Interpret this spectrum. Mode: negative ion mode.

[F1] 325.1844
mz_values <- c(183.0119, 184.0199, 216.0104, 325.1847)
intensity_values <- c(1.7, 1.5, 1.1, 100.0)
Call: Best ion formula, uncertain: C18H29O3S-.
Peak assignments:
- 325.1847 C18H29O3S- (precursor)
- 184.0199 C8H8O3S-•
- 183.0119 C8H7O3S-
Possible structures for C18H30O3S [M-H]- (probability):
- 0.30 Dodecylbenzenesulfonic acid, CCCCCCCCCCCCc1ccc(S(=O)(=O)O)cc1
- 0.70 something else
